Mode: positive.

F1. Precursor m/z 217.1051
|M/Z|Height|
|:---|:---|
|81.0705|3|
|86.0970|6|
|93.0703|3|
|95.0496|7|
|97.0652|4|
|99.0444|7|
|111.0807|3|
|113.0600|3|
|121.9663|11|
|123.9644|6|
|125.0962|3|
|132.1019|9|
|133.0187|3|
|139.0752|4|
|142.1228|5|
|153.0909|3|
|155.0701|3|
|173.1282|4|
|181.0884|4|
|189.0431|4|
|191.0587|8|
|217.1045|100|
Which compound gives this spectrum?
Ion formula probably C9H14N4NaO+. This scan alone may not settle the call. tR 38 s.

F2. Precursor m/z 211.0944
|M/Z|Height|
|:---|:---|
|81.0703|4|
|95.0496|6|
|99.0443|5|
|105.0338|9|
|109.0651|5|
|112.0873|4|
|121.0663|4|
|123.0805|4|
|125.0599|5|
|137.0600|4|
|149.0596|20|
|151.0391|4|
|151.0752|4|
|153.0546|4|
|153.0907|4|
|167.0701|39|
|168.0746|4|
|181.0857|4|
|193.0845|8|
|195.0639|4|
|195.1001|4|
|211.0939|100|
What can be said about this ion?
Ion formula probably C9H16NaO4+. This scan alone may not settle the call. tR 39 s.

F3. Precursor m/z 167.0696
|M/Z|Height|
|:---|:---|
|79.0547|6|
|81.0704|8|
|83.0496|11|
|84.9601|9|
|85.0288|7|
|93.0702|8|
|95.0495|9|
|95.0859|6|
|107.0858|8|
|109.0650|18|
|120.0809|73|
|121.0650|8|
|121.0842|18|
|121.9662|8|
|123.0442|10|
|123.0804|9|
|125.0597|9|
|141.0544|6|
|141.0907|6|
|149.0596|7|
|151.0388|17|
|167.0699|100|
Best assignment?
Losses from the precursor: C2H2O to 125.0597, CH2O2 to 121.0650, C2H2O3 to 93.0702, C3H2O3 to 81.0704. Small ions: 125.0597 C7H9O2+, 123.0442 C7H7O2+, 121.0650 C8H9O+, 109.0650 C7H9O+, 107.0858 C8H11+, 95.0859 C7H11+, 95.0495 C6H7O+, 93.0702 C7H9+, 85.0288 C4H5O2+, 83.0496 C5H7O+, 81.0704 C6H9+, 79.0547 C6H7+. No confident formula. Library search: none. tR 39 s.

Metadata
Listed for the study as a whole: Homo sapiens, environmental samples
MS platform: Orbitrap (Q-Exactive)
Study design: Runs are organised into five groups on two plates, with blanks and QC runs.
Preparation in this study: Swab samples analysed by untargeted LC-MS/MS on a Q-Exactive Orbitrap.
Run details: material: swab
